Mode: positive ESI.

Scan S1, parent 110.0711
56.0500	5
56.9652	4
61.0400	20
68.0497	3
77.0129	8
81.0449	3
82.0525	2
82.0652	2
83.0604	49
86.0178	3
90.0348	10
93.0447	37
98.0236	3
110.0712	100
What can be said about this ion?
Likely formula C5H7N3 ([M+H]+, ion C5H8N3+). Confidence 0.87. Retention time: 15 s.
Possible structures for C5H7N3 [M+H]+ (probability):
  6% 2-(1H-imidazol-5-yl)ethenamine, NC=Cc1cnc[nH]1
  4% 3,4-diaminopyridine, N=c1cc[nH]cc1N
  90% not listed
Fragment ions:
  56.0500 C3H6N+ (loss of C2H2N2)
  68.0497 C4H6N+ (loss of CH2N2)
  81.0449 C4H5N2+ (loss of CH3N)
  83.0604 C4H7N2+ (loss of HCN)
  93.0447 C5H5N2+ (loss of NH3)
  110.0712 precursor

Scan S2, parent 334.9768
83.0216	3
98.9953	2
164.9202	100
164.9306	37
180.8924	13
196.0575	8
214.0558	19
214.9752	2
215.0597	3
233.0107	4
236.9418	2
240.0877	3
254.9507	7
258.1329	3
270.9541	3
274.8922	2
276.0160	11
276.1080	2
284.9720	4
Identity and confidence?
Reads as inorganic or metal-containing ion. Confidence 0.80. Retention time: 14 s.

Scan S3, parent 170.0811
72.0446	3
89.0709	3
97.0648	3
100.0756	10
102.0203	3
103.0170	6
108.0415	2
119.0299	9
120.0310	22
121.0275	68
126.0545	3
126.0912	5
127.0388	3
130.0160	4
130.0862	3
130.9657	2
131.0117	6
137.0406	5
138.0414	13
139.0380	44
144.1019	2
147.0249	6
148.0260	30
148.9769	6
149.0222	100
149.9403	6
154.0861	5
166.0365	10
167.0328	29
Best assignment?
Best ion formula, uncertain: C8H12NO3+. Some main peaks are unassigned, so the spectrum may be mixed. Retention time: 13 s.

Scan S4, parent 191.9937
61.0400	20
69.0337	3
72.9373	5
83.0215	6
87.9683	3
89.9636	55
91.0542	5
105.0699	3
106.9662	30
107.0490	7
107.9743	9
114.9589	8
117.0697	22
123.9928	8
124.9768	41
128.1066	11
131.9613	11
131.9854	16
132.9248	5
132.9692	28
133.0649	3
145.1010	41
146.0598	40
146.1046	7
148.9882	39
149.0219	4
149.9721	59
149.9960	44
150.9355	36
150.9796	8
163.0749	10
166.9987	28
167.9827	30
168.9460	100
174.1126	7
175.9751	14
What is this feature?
Reads as inorganic or metal-containing ion. Confidence 0.80. Retention time: 11 s.

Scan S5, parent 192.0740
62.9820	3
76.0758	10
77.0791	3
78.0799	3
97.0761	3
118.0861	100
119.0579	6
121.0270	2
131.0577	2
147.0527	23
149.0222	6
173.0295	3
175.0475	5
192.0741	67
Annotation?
The ion is C7H11N3NaO2+. Retention time: 16 s.

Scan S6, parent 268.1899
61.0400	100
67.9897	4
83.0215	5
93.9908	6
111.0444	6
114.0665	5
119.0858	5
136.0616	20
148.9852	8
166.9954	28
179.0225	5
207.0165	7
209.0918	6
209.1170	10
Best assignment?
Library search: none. No confident formula. By mass alone: 119.0858 C9H11+, 111.0444 C6H7O2+. Retention time: 10 s.

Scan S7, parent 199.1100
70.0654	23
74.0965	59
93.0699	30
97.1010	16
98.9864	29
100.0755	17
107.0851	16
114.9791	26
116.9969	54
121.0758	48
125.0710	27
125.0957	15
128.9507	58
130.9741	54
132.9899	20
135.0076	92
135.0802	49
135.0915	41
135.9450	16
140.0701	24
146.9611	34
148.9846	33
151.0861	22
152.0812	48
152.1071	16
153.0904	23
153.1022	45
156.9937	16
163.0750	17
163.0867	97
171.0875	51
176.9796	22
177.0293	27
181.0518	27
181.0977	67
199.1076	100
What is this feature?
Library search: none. No confident formula. By mass alone: 135.0802 C9H11O+, 107.0851 C8H11+, 97.1010 C7H13+, 93.0699 C7H9+, 74.0965 C4H12N+. Retention time: 9 s.

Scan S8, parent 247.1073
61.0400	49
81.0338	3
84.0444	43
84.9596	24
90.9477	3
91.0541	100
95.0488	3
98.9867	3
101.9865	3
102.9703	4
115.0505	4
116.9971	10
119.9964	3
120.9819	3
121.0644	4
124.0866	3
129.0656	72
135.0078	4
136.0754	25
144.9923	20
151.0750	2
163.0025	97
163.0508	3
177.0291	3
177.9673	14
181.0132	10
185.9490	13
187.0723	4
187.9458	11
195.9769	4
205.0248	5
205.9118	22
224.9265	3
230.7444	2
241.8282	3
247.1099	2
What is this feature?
[M+H]+ of C13H14N2O3; probably Antineoplaston A10, O=C1CCC(NC(=O)Cc2ccccc2)C(=O)N1 or a near isomer. Confidence 0.79. Retention time: 8 s.
Possible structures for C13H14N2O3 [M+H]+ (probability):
  48% Antineoplaston A10, O=C1CCC(NC(=O)Cc2ccccc2)C(=O)N1
  4% O=C1CCC(NC(=O)C2=CC=CCC=C2)C(=O)N1
  48% not listed
Fragment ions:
  84.0444 C4H6NO+ (loss of C9H9NO2)
  91.0541 C7H7+ (loss of C6H8N2O3)
  129.0656 C5H9N2O2+ (loss of C8H6O)
  136.0754 C8H10NO+ (loss of C5H5NO2)
  247.1099 precursor

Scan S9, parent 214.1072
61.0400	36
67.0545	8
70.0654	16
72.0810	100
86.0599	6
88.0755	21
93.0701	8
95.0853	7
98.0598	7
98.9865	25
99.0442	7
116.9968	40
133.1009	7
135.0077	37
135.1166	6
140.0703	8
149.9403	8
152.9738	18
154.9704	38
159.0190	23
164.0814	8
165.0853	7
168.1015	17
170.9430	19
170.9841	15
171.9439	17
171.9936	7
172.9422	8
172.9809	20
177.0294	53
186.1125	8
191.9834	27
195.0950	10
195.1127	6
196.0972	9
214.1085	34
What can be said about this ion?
Best ion formula, uncertain: C10H16NO4+. Some main peaks are unassigned, so the spectrum may be mixed. Retention time: 12 s.

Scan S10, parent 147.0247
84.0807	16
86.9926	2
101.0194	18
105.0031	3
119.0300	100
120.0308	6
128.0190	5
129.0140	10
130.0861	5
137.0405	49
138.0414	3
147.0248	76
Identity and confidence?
Probably not a sample metabolite as such: magnesium adduct ion, MgC2H7N2O4+. Confidence 0.55. Retention time: 13 s.

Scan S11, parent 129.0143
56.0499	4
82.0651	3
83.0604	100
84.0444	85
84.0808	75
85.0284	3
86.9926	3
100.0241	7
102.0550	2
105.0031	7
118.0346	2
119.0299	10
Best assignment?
Probably not a sample metabolite as such: magnesium adduct ion, MgC2H5N2O3+. A better scan would help confirm this. Confidence 0.78. Retention time: 14 s.

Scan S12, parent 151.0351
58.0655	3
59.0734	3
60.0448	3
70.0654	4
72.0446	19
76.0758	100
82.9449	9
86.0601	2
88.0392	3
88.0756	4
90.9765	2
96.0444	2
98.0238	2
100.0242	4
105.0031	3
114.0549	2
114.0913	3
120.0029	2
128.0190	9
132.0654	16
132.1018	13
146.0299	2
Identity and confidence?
Probably not a sample metabolite as such: magnesium adduct ion, MgC5H7N2O2+. A better scan would help confirm this. Confidence 0.77. Retention time: 15 s.

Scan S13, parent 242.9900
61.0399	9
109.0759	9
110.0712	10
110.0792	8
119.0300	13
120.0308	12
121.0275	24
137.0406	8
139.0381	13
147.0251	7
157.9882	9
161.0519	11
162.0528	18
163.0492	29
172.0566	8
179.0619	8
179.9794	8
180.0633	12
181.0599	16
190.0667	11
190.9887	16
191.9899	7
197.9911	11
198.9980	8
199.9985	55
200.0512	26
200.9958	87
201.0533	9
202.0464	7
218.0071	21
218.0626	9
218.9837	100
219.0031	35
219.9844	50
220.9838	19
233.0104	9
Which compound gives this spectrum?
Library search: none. No confident formula. Retention time: 14 s.

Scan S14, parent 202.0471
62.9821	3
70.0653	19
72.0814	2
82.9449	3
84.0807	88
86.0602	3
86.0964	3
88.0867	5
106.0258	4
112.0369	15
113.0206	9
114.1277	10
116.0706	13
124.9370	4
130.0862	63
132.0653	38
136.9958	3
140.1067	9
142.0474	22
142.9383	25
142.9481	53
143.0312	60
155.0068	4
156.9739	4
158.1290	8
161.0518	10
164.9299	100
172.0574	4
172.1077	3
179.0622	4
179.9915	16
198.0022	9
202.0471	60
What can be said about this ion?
Best ion formula, uncertain: C9H9NNaO3+. Another ion of the same compound would help confirm this. Some main peaks are unassigned, so the spectrum may be mixed. Retention time: 14 s.

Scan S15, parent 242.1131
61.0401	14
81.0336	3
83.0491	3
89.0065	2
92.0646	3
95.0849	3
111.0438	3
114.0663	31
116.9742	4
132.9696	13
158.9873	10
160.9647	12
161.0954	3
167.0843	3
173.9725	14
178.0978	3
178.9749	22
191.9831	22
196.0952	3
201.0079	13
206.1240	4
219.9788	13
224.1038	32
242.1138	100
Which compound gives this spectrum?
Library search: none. No confident formula. Precursor loses H2O to 224.1038, CH2O2 + H2O to 178.0978. By mass alone: 111.0438 C6H7O2+, 95.0849 C7H11+, 83.0491 C5H7O+, 81.0336 C5H5O+. Retention time: 8 s.

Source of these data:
Species: Homo sapiens
MS platform: Q Exactive
Preparation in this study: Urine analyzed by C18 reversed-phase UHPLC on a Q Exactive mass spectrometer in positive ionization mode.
Sample: method: C18 RP-UHPLC positive mode, Q Exactive; material: urine; clinical group: healthy
Dataset: SEED Grants - - Urine
Repository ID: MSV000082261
